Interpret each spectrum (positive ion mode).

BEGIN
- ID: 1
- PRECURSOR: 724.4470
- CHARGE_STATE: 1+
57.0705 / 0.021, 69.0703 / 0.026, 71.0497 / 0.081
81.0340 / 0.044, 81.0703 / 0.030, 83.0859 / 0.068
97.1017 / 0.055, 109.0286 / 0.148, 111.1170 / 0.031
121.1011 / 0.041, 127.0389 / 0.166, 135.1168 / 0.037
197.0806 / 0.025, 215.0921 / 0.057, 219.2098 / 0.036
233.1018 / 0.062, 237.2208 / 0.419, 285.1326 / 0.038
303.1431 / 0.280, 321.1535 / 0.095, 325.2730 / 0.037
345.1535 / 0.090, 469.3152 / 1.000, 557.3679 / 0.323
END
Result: Ranked ion formulas (unconfirmed): C35H66NO14+ (score 0.63, explains 83%). Top candidate: [M+NH4]+ of C35H62O14. If C35H66NO14+: fragments: 557.3679 C30H53O9+, 469.3152 C26H45O7+, 345.1535 C16H25O8+, 321.1535 C14H25O8+, 303.1431 C14H23O7+, 237.2208 C16H29O+, 233.1018 C10H17O6+, 215.0921 C10H15O5+, 127.0389 C6H7O3+, 121.1011 C9H13+, 109.0286 C6H5O2+, 97.1017 C7H13+, 83.0859 C6H11+, 81.0340 C5H5O+, 71.0497 C4H7O+. RT = 17.4 min

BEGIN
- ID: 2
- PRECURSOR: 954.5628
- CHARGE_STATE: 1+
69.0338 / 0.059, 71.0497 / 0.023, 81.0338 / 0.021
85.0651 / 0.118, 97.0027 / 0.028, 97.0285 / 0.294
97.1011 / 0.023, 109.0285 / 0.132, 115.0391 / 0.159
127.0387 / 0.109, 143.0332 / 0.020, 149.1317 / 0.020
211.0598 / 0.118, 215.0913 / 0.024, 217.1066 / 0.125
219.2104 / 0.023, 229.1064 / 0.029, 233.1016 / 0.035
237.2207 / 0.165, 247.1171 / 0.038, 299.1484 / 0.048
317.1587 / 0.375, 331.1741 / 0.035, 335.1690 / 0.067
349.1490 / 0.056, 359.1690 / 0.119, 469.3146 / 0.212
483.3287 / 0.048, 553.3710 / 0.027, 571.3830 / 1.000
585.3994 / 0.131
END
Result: Ion C46H84NO19+, likely [M+NH4]+ of C46H80O19; structure open. Confidence 0.88. RT = 17.7 min.
Annotated peaks: 69.0338 = C4H5O+ | 85.0651 = C5H9O+ | 97.0285 = C5H5O2+ | 109.0285 = C6H5O2+ | 115.0391 = C5H7O3+ | 127.0387 = C6H7O3+ | 211.0598 = C10H11O5+ | 217.1066 = C10H17O5+ | 237.2207 = C16H29O+ | 299.1484 = C15H23O6+ | 317.1587 = C15H25O7+ | 335.1690 = C15H27O8+ | 349.1490 = C15H25O9+ | 359.1690 = C17H27O8+ | 469.3146 = C26H45O7+ | 571.3830 = C31H55O9+ | 585.3994 = C32H57O9+

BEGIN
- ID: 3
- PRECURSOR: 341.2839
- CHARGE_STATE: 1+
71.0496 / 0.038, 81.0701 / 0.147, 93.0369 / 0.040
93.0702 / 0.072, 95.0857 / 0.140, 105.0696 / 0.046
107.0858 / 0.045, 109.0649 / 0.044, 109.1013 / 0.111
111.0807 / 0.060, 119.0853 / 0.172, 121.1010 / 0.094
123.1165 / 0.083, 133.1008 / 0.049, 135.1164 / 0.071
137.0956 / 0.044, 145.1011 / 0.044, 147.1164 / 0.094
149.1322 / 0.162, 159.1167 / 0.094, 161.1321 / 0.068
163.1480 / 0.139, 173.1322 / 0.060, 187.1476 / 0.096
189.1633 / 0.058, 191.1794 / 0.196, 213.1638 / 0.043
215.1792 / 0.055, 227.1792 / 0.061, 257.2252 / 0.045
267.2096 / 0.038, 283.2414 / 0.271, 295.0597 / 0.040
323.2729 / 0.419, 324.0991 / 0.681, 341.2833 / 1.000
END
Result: The ion is C24H37O+. Confidence 0.99. RT = 17.4 min.
Annotated peaks: 71.0496 = C4H7O+ | 81.0701 = C6H9+ | 93.0702 = C7H9+ | 95.0857 = C7H11+ | 105.0696 = C8H9+ | 107.0858 = C8H11+ | 109.0649 = C7H9O+ | 109.1013 = C8H13+ | 111.0807 = C7H11O+ | 119.0853 = C9H11+ | 121.1010 = C9H13+ | 123.1165 = C9H15+ | 133.1008 = C10H13+ | 135.1164 = C10H15+ | 137.0956 = C9H13O+ | 145.1011 = C11H13+ | 147.1164 = C11H15+ | 149.1322 = C11H17+ | 159.1167 = C12H15+ | 161.1321 = C12H17+ | 163.1480 = C12H19+ | 173.1322 = C13H17+ | 187.1476 = C14H19+ | 189.1633 = C14H21+ | 191.1794 = C14H23+ | 213.1638 = C16H21+ | 215.1792 = C16H23+ | 227.1792 = C17H23+ | 257.2252 = C19H29+ | 267.2096 = C20H27+ | 283.2414 = C21H31+ | 323.2729 = C24H35+ | 341.2833 = precursor

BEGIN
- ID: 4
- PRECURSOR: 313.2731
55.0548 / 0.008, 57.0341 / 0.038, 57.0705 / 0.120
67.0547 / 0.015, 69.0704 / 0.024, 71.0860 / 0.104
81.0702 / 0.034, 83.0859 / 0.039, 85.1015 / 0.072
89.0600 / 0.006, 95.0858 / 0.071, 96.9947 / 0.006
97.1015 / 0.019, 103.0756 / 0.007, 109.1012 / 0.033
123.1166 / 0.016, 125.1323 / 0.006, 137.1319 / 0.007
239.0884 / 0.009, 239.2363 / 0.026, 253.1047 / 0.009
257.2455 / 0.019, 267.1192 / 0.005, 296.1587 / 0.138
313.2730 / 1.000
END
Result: The ion is C19H37O3+. Confidence 1.00. RT = 17.1 min.
Annotated peaks: 55.0548 = C4H7+ | 57.0341 = C3H5O+ | 57.0705 = C4H9+ | 67.0547 = C5H7+ | 69.0704 = C5H9+ | 71.0860 = C5H11+ | 81.0702 = C6H9+ | 83.0859 = C6H11+ | 85.1015 = C6H13+ | 95.0858 = C7H11+ | 97.1015 = C7H13+ | 103.0756 = C5H11O2+ | 109.1012 = C8H13+ | 123.1166 = C9H15+ | 125.1323 = C9H17+ | 137.1319 = C10H17+ | 239.2363 = C16H31O+ | 313.2730 = precursor

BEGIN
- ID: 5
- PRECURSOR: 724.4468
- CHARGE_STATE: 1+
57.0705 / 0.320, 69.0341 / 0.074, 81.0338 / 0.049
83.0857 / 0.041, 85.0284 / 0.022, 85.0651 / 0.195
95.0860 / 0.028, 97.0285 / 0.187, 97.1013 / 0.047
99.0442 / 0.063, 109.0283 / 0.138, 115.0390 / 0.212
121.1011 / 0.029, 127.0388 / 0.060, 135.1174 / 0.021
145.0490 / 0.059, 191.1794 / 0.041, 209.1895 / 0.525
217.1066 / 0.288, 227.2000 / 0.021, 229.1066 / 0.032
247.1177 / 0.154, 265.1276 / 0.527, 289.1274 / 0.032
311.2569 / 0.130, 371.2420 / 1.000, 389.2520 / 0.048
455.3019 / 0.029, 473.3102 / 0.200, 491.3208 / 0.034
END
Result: Ranked ion formulas (unconfirmed): C35H66NO14+ (score 0.55, explains 90%). Top candidate: [M+NH4]+ of C35H62O14. If C35H66NO14+: main product ions: 473.3102 C25H45O8+, 389.2520 C20H37O7+, 371.2420 C20H35O6+, 311.2569 C19H35O3+, 265.1276 C11H21O7+, 247.1177 C11H19O6+, 217.1066 C10H17O5+, 209.1895 C14H25O+, 191.1794 C14H23+, 145.0490 C6H9O4+, 127.0388 C6H7O3+, 115.0390 C5H7O3+, 109.0283 C6H5O2+, 99.0442 C5H7O2+, 97.1013 C7H13+, 97.0285 C5H5O2+, 85.0651 C5H9O+, 83.0857 C6H11+, 81.0338 C5H5O+, 69.0341 C4H5O+, 57.0705 C4H9+. RT = 17.0 min

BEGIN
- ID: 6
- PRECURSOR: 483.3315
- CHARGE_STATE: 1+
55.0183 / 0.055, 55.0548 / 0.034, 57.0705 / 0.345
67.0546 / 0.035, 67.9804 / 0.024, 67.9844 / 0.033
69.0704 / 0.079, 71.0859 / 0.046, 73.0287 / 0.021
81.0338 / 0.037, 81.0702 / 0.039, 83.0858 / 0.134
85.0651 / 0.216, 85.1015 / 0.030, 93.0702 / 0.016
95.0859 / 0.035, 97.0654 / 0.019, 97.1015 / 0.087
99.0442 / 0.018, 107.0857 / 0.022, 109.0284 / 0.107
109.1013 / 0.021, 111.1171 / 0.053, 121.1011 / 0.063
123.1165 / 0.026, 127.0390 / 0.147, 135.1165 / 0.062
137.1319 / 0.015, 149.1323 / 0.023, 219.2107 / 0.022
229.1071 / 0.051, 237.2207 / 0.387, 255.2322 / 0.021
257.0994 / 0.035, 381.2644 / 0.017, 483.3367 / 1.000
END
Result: Fragments with one fitting formula: 149.1323 C11H17+, 135.1165 C10H15+, 127.0390 C6H7O3+, 123.1165 C9H15+, 121.1011 C9H13+, 111.1171 C8H15+, 109.1013 C8H13+, 109.0284 C6H5O2+, 107.0857 C8H11+, 97.1015 C7H13+, 95.0859 C7H11+, 85.1015 C6H13+, 85.0651 C5H9O+, 83.0858 C6H11+, 81.0702 C6H9+, 81.0338 C5H5O+, 73.0287 C3H5O2+, 71.0859 C5H11+, 67.0546 C5H7+. RT = 17.2 min

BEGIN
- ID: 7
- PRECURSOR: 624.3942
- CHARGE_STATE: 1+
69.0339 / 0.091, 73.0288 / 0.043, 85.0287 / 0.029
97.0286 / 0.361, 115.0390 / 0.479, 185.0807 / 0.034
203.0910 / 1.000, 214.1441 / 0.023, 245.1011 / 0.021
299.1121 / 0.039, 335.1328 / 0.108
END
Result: Ranked ion formulas (unconfirmed): C30H58NO12+ (score 0.73, explains 88%). If C30H58NO12+: peaks explained: 335.1328 C14H23O9+, 203.0910 C9H15O5+, 115.0390 C5H7O3+, 97.0286 C5H5O2+, 73.0288 C3H5O2+, 69.0339 C4H5O+. RT = 17.3 min

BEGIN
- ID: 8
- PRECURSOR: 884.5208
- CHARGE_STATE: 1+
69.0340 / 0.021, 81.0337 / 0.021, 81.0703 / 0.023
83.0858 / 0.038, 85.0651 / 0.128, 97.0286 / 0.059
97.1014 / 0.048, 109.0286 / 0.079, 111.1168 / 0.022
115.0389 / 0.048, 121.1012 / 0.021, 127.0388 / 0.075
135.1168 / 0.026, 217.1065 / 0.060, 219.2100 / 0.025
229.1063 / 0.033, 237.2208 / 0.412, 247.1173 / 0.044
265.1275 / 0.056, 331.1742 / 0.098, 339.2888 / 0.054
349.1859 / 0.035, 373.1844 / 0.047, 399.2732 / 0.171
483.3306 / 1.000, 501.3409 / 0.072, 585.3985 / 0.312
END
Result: Ion C42H78NO18+, likely [M+NH4]+ of C42H74O18; structure open. Confidence 0.90. RT = 17.8 min.
Annotated peaks: 85.0651 = C5H9O+ | 97.0286 = C5H5O2+ | 97.1014 = C7H13+ | 109.0286 = C6H5O2+ | 115.0389 = C5H7O3+ | 127.0388 = C6H7O3+ | 217.1065 = C10H17O5+ | 237.2208 = C16H29O+ | 247.1173 = C11H19O6+ | 265.1275 = C11H21O7+ | 331.1742 = C16H27O7+ | 339.2888 = C21H39O3+ | 373.1844 = C18H29O8+ | 399.2732 = C22H39O6+ | 483.3306 = C27H47O7+ | 501.3409 = C27H49O8+ | 585.3985 = C32H57O9+

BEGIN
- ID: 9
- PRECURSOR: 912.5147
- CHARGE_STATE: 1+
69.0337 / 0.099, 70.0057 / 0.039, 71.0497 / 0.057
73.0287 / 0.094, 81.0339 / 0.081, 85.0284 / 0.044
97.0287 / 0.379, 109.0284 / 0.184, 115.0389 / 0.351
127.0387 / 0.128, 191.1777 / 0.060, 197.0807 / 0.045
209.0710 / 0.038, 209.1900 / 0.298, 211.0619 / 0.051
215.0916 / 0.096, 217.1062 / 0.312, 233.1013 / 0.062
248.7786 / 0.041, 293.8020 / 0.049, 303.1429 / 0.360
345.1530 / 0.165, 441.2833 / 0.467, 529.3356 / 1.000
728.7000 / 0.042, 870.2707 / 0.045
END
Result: Fragments with one fitting formula: 127.0387 C6H7O3+, 115.0389 C5H7O3+, 109.0284 C6H5O2+, 97.0287 C5H5O2+, 81.0339 C5H5O+, 73.0287 C3H5O2+, 69.0337 C4H5O+. RT = 17.1 min

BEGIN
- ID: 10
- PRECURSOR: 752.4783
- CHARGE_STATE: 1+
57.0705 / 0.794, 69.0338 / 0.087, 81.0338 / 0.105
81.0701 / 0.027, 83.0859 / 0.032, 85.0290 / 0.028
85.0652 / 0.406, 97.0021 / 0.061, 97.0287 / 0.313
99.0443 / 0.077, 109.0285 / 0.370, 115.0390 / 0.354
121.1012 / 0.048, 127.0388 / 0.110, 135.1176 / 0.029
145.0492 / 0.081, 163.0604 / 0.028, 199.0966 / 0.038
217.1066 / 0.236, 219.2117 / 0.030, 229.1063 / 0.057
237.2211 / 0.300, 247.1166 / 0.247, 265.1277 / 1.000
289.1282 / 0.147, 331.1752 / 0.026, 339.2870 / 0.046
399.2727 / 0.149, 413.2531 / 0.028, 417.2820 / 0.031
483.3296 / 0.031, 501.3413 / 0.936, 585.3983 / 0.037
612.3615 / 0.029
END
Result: Fragments with one fitting formula: 145.0492 C6H9O4+, 127.0388 C6H7O3+, 115.0390 C5H7O3+, 109.0285 C6H5O2+, 99.0443 C5H7O2+, 97.0287 C5H5O2+, 85.0652 C5H9O+, 81.0338 C5H5O+, 69.0338 C4H5O+. RT = 17.3 min

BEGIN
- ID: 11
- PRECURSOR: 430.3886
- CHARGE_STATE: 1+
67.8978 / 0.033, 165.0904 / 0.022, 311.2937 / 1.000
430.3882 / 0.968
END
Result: Ion formula probably C25H52NO4+. A better scan would help confirm this. Confidence 0.89. RT = 17.4 min.
Annotated peaks: 311.2937 = C20H39O2+ | 430.3882 = precursor

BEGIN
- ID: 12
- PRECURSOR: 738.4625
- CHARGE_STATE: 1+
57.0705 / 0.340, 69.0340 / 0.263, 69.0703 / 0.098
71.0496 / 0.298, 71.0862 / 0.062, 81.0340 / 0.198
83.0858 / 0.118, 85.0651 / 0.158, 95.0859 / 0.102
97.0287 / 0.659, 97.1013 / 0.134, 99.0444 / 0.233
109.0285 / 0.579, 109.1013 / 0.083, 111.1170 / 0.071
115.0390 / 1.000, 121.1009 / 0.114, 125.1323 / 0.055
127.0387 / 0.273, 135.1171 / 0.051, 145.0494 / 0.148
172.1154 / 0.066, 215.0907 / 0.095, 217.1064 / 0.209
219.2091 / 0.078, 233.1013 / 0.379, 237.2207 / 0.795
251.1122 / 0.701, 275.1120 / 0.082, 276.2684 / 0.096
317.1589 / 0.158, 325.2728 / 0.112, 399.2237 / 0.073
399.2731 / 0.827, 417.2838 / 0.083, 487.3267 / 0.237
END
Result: Ion formula probably C36H68NO14+. Confidence 0.77. RT = 17.2 min.
Annotated peaks: 57.0705 = C4H9+ | 69.0340 = C4H5O+ | 69.0703 = C5H9+ | 71.0496 = C4H7O+ | 71.0862 = C5H11+ | 81.0340 = C5H5O+ | 83.0858 = C6H11+ | 85.0651 = C5H9O+ | 95.0859 = C7H11+ | 97.0287 = C5H5O2+ | 97.1013 = C7H13+ | 99.0444 = C5H7O2+ | 109.0285 = C6H5O2+ | 109.1013 = C8H13+ | 111.1170 = C8H15+ | 115.0390 = C5H7O3+ | 121.1009 = C9H13+ | 125.1323 = C9H17+ | 127.0387 = C6H7O3+ | 135.1171 = C10H15+ | 145.0494 = C6H9O4+ | 215.0907 = C10H15O5+ | 217.1064 = C10H17O5+ | 233.1013 = C10H17O6+ | 237.2207 = C16H29O+ | 251.1122 = C10H19O7+ | 275.1120 = C12H19O7+ | 276.2684 = C19H34N+ | 317.1589 = C15H25O7+ | 325.2728 = C20H37O3+ | 399.2731 = C22H39O6+ | 417.2838 = C22H41O7+ | 487.3267 = C26H47O8+

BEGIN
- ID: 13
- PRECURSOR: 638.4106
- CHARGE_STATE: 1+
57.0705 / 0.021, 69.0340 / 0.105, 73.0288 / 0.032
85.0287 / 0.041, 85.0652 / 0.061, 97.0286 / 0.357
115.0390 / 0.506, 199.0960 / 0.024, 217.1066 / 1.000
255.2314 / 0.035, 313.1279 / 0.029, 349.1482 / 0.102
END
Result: Ranked ion formulas (unconfirmed): C31H60NO12+ (score 0.74, explains 91%). Top candidate: [M+NH4]+ of C31H56O12. If C31H60NO12+: main product ions: 349.1482 C15H25O9+, 217.1066 C10H17O5+, 115.0390 C5H7O3+, 97.0286 C5H5O2+, 85.0652 C5H9O+, 85.0287 C4H5O2+, 69.0340 C4H5O+. RT = 17.8 min

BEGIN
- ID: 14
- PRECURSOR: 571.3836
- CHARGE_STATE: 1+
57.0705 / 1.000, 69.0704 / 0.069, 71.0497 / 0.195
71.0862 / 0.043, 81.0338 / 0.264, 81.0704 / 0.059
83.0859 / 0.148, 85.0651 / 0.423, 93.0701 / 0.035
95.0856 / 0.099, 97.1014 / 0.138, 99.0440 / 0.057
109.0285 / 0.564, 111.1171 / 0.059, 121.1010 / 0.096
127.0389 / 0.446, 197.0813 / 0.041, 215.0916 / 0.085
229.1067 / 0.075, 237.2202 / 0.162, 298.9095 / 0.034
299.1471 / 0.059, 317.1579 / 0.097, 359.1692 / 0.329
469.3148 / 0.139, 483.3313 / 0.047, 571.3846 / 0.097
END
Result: Ion formula probably C31H55O9+. Confidence 0.74. RT = 17.2 min.
Annotated peaks: 57.0705 = C4H9+ | 69.0704 = C5H9+ | 71.0497 = C4H7O+ | 71.0862 = C5H11+ | 81.0338 = C5H5O+ | 81.0704 = C6H9+ | 83.0859 = C6H11+ | 85.0651 = C5H9O+ | 95.0856 = C7H11+ | 97.1014 = C7H13+ | 99.0440 = C5H7O2+ | 109.0285 = C6H5O2+ | 111.1171 = C8H15+ | 121.1010 = C9H13+ | 127.0389 = C6H7O3+ | 197.0813 = C10H13O4+ | 215.0916 = C10H15O5+ | 229.1067 = C11H17O5+ | 237.2202 = C16H29O+ | 359.1692 = C17H27O8+ | 469.3148 = C26H45O7+ | 483.3313 = C27H47O7+ | 571.3846 = precursor

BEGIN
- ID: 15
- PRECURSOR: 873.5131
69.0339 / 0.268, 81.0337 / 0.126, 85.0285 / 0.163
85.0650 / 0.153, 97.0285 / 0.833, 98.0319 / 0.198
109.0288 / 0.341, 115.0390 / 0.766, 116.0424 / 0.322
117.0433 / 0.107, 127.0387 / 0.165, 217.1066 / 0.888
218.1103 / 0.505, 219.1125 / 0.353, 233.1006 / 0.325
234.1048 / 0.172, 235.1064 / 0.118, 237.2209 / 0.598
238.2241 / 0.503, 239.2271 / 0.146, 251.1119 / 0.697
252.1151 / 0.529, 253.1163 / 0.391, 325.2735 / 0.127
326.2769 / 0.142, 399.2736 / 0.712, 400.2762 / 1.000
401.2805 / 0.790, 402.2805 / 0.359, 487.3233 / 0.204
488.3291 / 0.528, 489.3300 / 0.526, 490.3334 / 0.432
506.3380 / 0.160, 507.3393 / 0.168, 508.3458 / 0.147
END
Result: Ion formula probably C50H74NaO11+. This ion alone may not settle the call. Confidence 0.62. RT = 17.5 min.
Annotated peaks: 69.0339 = C4H5O+ | 81.0337 = C5H5O+ | 85.0285 = C4H5O2+ | 85.0650 = C5H9O+ | 97.0285 = C5H5O2+ | 109.0288 = C6H5O2+ | 115.0390 = C5H7O3+ | 127.0387 = C6H7O3+ | 217.1066 = C10H17O5+ | 237.2209 = C16H29O+ | 251.1119 = C10H19O7+ | 252.1151 = C17H16O2+• | 325.2735 = C20H37O3+ | 399.2736 = C22H39O6+ | 400.2762 = C29H36O+• | 401.2805 = C27H38NaO+ | 487.3233 = C24H48NaO8+ | 488.3291 = C33H44O3+• | 506.3380 = C33H46O4+•

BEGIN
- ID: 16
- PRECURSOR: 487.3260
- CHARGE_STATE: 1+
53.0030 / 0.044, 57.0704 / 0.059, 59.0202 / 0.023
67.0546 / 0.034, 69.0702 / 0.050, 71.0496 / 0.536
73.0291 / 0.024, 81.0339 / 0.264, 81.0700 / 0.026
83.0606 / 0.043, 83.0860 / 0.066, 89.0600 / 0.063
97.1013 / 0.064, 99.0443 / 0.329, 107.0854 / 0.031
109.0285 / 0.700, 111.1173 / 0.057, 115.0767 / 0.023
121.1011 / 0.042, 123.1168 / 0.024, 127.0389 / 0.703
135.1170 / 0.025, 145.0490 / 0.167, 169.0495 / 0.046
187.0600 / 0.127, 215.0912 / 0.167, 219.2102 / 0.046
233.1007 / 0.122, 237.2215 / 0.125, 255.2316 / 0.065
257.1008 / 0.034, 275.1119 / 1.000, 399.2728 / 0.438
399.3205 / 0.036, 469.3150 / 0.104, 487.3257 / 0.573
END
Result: Ion formula probably C26H47O8+. Confidence 0.69. RT = 17.5 min.
Annotated peaks: 53.0030 = C3HO+ | 57.0704 = C4H9+ | 69.0702 = C5H9+ | 71.0496 = C4H7O+ | 81.0339 = C5H5O+ | 83.0860 = C6H11+ | 89.0600 = C4H9O2+ | 97.1013 = C7H13+ | 99.0443 = C5H7O2+ | 109.0285 = C6H5O2+ | 111.1173 = C8H15+ | 121.1011 = C9H13+ | 127.0389 = C6H7O3+ | 145.0490 = C6H9O4+ | 169.0495 = C8H9O4+ | 187.0600 = C8H11O5+ | 215.0912 = C10H15O5+ | 219.2102 = C16H27+ | 237.2215 = C16H29O+ | 255.2316 = C16H31O2+ | 275.1119 = C12H19O7+ | 399.2728 = C22H39O6+ | 469.3150 = C26H45O7+ | 487.3257 = precursor

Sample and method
Sample origin: Solanum
Instrument: Q Exactive Plus
Preparation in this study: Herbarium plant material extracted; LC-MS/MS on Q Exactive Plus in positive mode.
Sample metadata: method: positive mode, Q Exactive Plus; material: herbarium plant specimen
Dataset: RFA Herbarium Solanum samples 2018
